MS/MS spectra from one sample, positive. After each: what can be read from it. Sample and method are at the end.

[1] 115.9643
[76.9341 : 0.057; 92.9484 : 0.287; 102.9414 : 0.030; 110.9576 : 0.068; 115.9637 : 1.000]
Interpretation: Reads as inorganic or metal-containing ion. Observed at 678 s.

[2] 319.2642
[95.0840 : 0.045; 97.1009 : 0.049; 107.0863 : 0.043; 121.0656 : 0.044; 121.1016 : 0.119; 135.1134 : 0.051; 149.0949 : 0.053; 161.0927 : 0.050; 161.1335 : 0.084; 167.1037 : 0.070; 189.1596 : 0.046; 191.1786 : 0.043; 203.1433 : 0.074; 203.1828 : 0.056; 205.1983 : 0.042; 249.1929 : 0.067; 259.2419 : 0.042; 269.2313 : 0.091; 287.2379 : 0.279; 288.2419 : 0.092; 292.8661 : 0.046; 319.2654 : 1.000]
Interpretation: Mass differences fit CH4O to 287.2379, C2H4O2 to 259.2419. Observed at 679 s.

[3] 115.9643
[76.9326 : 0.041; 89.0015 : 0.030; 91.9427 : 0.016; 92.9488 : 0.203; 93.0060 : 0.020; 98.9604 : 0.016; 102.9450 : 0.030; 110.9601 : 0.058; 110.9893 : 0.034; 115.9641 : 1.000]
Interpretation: Reads as inorganic or metal-containing ion. Observed at 679 s.

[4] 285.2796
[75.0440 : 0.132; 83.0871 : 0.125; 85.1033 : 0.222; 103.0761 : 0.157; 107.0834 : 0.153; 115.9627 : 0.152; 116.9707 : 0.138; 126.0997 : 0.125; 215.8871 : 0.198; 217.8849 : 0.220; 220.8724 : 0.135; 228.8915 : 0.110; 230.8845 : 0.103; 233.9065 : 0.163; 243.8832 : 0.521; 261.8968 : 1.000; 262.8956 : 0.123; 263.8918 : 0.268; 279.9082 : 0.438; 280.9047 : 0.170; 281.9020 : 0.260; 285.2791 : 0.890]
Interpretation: Tentative composition C18H37O2+. A better scan would help confirm this. Some main peaks are unassigned, so the spectrum may be mixed. Observed at 683 s.

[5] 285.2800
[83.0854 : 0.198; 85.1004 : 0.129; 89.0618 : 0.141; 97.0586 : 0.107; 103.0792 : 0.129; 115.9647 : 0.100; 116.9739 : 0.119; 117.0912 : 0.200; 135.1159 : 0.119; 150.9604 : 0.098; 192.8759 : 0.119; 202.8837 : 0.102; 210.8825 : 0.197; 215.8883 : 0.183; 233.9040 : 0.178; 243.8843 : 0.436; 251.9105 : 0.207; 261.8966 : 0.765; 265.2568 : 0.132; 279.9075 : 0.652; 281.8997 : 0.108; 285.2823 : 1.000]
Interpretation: Unknown. Observed at 684 s.

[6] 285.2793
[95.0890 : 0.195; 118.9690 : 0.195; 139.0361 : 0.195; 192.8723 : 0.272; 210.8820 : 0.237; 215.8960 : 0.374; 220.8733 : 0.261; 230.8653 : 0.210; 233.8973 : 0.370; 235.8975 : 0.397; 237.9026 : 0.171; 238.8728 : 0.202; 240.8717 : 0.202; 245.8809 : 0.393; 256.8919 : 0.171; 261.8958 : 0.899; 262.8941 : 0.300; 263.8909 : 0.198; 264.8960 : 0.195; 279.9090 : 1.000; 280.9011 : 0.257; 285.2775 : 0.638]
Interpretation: Tentative composition C18H37O2+. Some main peaks are unassigned, so the spectrum may be mixed. Observed at 686 s.

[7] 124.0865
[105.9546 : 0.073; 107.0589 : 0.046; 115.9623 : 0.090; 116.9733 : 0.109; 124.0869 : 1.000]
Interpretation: Tentative composition C6H10N3+. Observed at 687 s.

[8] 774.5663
[125.0001 : 0.040 C2H6O4P+; 184.0738 : 1.000 C5H15NO4P+; 185.0761 : 0.062; 756.5543 : 0.373 C42H79NO8P+ loss of H2O; 757.5582 : 0.192 C42H80NO8P+•; 758.5637 : 0.043]
Interpretation: Ion C42H81NO9P+, likely [M+H]+ of C42H80NO9P; structure open. Observed at 688 s.

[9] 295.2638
[81.0701 : 0.534 C6H9+; 83.0861 : 0.315 C6H11+; 85.1007 : 0.112 C6H13+; 91.0550 : 0.108 C7H7+; 95.0854 : 0.373 C7H11+; 96.0893 : 0.111; 97.1003 : 0.406 C7H13+; 109.1017 : 0.243 C8H13+; 111.1148 : 0.126; 119.0850 : 0.315 C9H11+; 121.1055 : 0.150; 123.1199 : 0.164; 133.1020 : 0.275 C10H13+; 135.1167 : 0.186 C10H15+; 147.1225 : 0.225; 149.1320 : 0.159 C11H17+; 153.1255 : 0.145; 173.1351 : 0.122; 175.1508 : 0.178; 245.2252 : 0.615 C18H29+ loss of CH6O2; 263.2394 : 1.000; 264.2397 : 0.144]
Interpretation: Ion formula C19H35O2+; adduct and structure open. Observed at 688 s.

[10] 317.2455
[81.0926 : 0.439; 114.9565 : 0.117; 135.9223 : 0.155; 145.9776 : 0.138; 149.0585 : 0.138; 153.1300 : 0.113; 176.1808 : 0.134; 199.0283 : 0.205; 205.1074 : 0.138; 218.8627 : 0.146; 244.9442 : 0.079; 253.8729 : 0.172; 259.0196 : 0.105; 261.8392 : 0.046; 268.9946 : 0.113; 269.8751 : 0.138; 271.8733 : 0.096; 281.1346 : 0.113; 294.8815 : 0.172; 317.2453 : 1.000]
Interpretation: Ion formula C19H34NaO2+; adduct and structure open. This ion alone may not settle the call. Some main peaks are unassigned, so the spectrum may be mixed. Observed at 688 s.

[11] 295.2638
[81.0703 : 0.332 C6H9+; 83.0861 : 0.710 C6H11+; 93.0699 : 0.206 C7H9+; 95.0854 : 0.424 C7H11+; 97.0654 : 0.161 C6H9O+; 97.1011 : 0.216 C7H13+; 105.0706 : 0.157 C8H9+; 107.0852 : 0.377 C8H11+; 109.1007 : 0.423 C8H13+; 111.1177 : 0.329 C8H15+; 121.0998 : 0.201; 133.1010 : 0.261 C10H13+; 135.1177 : 0.161 C10H15+; 147.1167 : 0.196 C11H15+; 151.1117 : 0.150 C10H15O+; 163.1461 : 0.184; 165.1270 : 0.207 C11H17O+; 189.1632 : 0.239; 245.2285 : 1.000; 246.2285 : 0.183; 263.2374 : 0.864 C18H31O+ loss of CH4O; 295.2622 : 0.289 precursor]
Interpretation: Ion formula C19H35O2+; adduct and structure open. Observed at 689 s.

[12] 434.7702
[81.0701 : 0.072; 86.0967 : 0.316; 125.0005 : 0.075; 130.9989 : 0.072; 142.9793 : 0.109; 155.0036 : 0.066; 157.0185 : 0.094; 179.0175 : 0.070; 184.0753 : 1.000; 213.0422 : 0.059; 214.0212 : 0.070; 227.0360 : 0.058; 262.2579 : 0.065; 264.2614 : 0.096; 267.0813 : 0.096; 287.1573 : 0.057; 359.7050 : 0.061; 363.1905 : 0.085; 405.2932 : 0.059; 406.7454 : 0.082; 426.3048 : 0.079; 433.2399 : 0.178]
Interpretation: No annotation. Observed at 697 s.

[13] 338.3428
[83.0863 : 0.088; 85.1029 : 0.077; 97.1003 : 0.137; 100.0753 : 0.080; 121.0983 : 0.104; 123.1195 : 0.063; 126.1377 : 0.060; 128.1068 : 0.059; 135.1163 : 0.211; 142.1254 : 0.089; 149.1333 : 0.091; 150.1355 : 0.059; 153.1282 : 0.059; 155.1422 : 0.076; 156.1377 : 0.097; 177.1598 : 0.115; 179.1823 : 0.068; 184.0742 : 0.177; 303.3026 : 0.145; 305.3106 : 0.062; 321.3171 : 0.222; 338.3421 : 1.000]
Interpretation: Mass differences fit NH3 to 321.3171. Observed at 699 s.

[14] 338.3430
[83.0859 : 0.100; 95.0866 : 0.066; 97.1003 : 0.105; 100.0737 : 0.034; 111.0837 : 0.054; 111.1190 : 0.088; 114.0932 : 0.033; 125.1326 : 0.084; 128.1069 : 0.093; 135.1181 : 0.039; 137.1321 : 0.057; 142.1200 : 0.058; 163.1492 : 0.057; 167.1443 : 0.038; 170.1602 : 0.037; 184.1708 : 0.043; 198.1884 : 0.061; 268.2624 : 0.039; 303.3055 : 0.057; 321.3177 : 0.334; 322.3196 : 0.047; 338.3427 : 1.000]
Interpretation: Tentative composition C22H44NO+. Observed at 700 s.

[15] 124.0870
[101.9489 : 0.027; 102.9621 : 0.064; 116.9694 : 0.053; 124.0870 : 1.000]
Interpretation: Tentative composition C6H10N3+. Observed at 706 s.

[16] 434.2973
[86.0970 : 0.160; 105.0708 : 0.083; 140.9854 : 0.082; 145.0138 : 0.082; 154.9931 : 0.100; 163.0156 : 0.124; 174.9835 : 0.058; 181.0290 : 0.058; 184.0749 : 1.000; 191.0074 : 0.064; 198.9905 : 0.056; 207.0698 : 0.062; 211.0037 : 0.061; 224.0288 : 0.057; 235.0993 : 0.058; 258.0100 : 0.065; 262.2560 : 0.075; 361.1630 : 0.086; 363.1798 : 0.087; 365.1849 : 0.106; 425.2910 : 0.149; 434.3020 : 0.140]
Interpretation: No annotation. Observed at 708 s.

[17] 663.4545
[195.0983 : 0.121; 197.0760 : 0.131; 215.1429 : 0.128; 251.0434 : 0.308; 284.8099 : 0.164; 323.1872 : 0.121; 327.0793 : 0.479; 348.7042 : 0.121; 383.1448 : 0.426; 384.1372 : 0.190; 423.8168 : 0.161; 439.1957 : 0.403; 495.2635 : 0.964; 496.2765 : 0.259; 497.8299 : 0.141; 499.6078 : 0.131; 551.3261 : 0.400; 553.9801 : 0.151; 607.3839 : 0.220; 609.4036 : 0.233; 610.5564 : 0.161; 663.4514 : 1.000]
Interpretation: Ion C42H64O4P+, likely [M+H]+ of C42H63O4P; structure open. Observed at 708 s.

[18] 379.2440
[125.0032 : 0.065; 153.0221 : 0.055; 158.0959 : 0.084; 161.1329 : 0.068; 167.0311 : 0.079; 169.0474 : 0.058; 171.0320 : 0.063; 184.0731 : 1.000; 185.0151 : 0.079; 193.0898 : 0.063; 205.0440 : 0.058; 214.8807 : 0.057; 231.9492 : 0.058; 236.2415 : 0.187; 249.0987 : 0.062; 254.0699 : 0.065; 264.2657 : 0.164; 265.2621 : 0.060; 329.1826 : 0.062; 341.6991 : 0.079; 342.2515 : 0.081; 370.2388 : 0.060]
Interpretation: Unassigned. Observed at 708 s.

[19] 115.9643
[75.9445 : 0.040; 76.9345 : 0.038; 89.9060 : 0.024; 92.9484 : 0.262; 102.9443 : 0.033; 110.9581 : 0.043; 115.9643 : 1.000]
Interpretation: Reads as inorganic or metal-containing ion. Observed at 711 s.

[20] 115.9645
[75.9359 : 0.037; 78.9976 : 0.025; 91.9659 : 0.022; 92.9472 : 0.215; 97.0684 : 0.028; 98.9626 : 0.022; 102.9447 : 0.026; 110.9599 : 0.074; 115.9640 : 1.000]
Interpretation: Reads as inorganic or metal-containing ion. Observed at 712 s.

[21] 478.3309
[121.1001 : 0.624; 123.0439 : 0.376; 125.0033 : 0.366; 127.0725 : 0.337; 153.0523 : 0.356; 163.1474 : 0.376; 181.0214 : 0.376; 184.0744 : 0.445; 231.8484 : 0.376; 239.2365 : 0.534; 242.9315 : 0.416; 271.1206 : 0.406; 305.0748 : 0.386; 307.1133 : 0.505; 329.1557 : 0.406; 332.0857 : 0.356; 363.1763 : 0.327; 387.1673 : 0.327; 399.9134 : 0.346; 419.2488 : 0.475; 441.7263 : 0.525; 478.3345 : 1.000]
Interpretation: Tentative composition C24H49NO6P+. A better scan would help confirm this. Observed at 712 s.

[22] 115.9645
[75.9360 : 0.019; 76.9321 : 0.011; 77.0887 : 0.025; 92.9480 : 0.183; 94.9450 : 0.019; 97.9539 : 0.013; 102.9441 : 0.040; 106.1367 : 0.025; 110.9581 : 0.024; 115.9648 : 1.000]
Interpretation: Reads as inorganic or metal-containing ion. Observed at 713 s.

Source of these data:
Species: Homo sapiens
Instrument: maXis 4G
Preparation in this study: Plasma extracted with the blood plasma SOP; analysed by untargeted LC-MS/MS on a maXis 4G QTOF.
Material: blood plasma
Clinical group: healthy
Study: Nobel twin study blood plasma
Tags: blood, serum, twins, NAFLD, Cirrhosis
